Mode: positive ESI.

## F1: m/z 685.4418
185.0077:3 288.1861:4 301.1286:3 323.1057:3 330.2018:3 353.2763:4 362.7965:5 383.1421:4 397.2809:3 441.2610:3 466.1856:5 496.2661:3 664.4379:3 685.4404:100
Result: Ion formula C42H63NaO4P+; adduct and structure open. Another ion of the same compound would help confirm this. It comes off at 6.3 min.

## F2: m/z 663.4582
252.0450:7 286.1770:5 307.1056:5 327.0829:13 383.1492:28 384.1350:7 439.2033:32 [C26H32O4P+] 440.2146:11 495.2645:100 [C30H40O4P+] 496.2701:36 508.7448:6 551.3286:34 [C34H48O4P+] 552.3307:29 607.3942:34 [C38H56O4P+ (loss of C4H8)]
Result: Likely Tris(2,4-di-tert-butylphenyl)phosphate, CC(C)(C)c1ccc(OP(=O)(Oc2ccc(C(C)(C)C)cc2C(C)(C)C)Oc2ccc(C(C)(C)C)cc2C(C)(C)C)c(C(C)(C)C)c1 (C42H63O4P, [M+H]+). Likely class: Organic phosphoric acids and derivatives. Confidence 0.81. It comes off at 6.3 min.
Candidates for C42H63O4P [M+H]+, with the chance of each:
Tris(2,4-di-tert-butylphenyl)phosphate, CC(C)(C)c1ccc(OP(=O)(Oc2ccc(C(C)(C)C)cc2C(C)(C)C)Oc2ccc(C(C)(C)C)cc2C(C)(C)C)c(C(C)(C)C)c1: 0.81
something else: 0.19

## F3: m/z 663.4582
147.1150:6 [C11H15+] 327.0730:17 383.1384:43 [C22H24O4P+] 384.1472:8 385.1408:10 439.2010:58 [C26H32O4P+] 440.1991:24 480.1607:7 495.2681:100 [C30H40O4P+] 496.2767:45 551.3285:83 [C34H48O4P+] 552.3295:26 607.3901:42 [C38H56O4P+ (loss of C4H8)] 608.3972:11
Result: Likely Tris(2,4-di-tert-butylphenyl)phosphate, CC(C)(C)c1ccc(OP(=O)(Oc2ccc(C(C)(C)C)cc2C(C)(C)C)Oc2ccc(C(C)(C)C)cc2C(C)(C)C)c(C(C)(C)C)c1 (C42H63O4P, [M+H]+). Likely class: Organic phosphoric acids and derivatives. Confidence 0.80. It comes off at 6.3 min.
Candidates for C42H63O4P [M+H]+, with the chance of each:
Tris(2,4-di-tert-butylphenyl)phosphate, CC(C)(C)c1ccc(OP(=O)(Oc2ccc(C(C)(C)C)cc2C(C)(C)C)Oc2ccc(C(C)(C)C)cc2C(C)(C)C)c(C(C)(C)C)c1: 0.80
something else: 0.20

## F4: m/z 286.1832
146.0571:19 159.0682:11 174.0519:19 175.0616:45 186.0566:48 [C11H8NO2+] 187.0591:20 188.0758:11 189.0642:8 199.0938:8 201.0773:12 249.1491:8 258.1820:12 272.2052:8 286.1816:100 [precursor]
Result: Tentative composition C18H24NO2+. This scan alone may not settle the call. Confidence 0.87. It comes off at 6.3 min.

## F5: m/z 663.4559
252.0549:5 327.0774:13 383.1386:34 [C22H24O4P+] 384.1415:12 391.2964:6 439.1997:44 [C26H32O4P+] 440.2061:26 495.2650:98 [C30H40O4P+] 496.2630:25 551.3265:100 [C34H48O4P+] 552.3309:32 607.3975:23 [C38H56O4P+ (loss of C4H8)] 608.3792:9 661.4857:5
Result: Likely Tris(2,4-di-tert-butylphenyl)phosphate, CC(C)(C)c1ccc(OP(=O)(Oc2ccc(C(C)(C)C)cc2C(C)(C)C)Oc2ccc(C(C)(C)C)cc2C(C)(C)C)c(C(C)(C)C)c1 (C42H63O4P, [M+H]+). Likely class: Organic phosphoric acids and derivatives. Confidence 0.75. It comes off at 6.4 min.
Candidates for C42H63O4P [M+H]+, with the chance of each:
Tris(2,4-di-tert-butylphenyl)phosphate, CC(C)(C)c1ccc(OP(=O)(Oc2ccc(C(C)(C)C)cc2C(C)(C)C)Oc2ccc(C(C)(C)C)cc2C(C)(C)C)c(C(C)(C)C)c1: 0.75
something else: 0.25

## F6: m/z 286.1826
133.0503:9 147.0664:13 175.0629:82 186.0544:100 [C11H8NO2+] 187.0592:9 188.0701:20 [C11H10NO2+ (loss of C7H14)] 192.0700:9 197.0843:17 201.0800:22 202.0926:35 258.1835:14 [C17H24NO+ (loss of CO)] 272.1993:25 273.2083:14 286.1818:75 [precursor]
Result: Tentative composition C18H24NO2+. This scan alone may not settle the call. Confidence 0.59. It comes off at 6.4 min.

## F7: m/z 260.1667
119.0725:14 146.0685:12 147.0685:30 158.0569:13 162.0564:12 [C9H8NO2+ (loss of C7H14)] 174.0603:12 175.0624:100 188.0638:24 201.0863:13
Result: [M+H]+ of C16H21NO2; best candidate, uncertain: 2-heptyl-3-hydroxy-4(1H)-Quinolone, CCCCCCCc1nc2ccccc2c(O)c1O. Likely class: Quinolines and derivatives. Confidence 0.51. It comes off at 6.4 min.
Candidates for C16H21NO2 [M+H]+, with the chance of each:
2-heptyl-3-hydroxy-4(1H)-Quinolone, CCCCCCCc1nc2ccccc2c(O)c1O: 0.51
6-heptyl-1-hydroxyquinolin-4-one, CCCCCCCc1ccc2c(c1)c(=O)ccn2O: 0.03
something else: 0.46

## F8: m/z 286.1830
147.0690:16 162.0562:7 [C9H8NO2+] 165.1050:7 174.0537:8 [C10H8NO2+] 175.0633:53 183.0619:6 186.0563:55 [C11H8NO2+] 187.0555:5 196.0742:6 198.0965:5 200.0728:8 [C12H10NO2+ (loss of C6H14)] 202.0905:7 235.1162:5 286.1807:100 [precursor]
Result: Tentative composition C18H24NO2+. This scan alone may not settle the call. Confidence 0.84. It comes off at 6.4 min.
Candidates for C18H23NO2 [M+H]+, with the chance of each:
1-hydroxy-2-(non-1-en-1-yl)quinolin-4-one, CCCCCCCC=Cc1cc(=O)c2ccccc2n1O: 0.15
something else: 0.85

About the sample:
Organism: Pseudomonas aeruginosa
Acquired on: microTOF LC
Preparation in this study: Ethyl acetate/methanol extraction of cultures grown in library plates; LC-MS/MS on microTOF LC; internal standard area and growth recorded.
Strain: PA14
Extract: ethyl acetate/methanol
Genotype: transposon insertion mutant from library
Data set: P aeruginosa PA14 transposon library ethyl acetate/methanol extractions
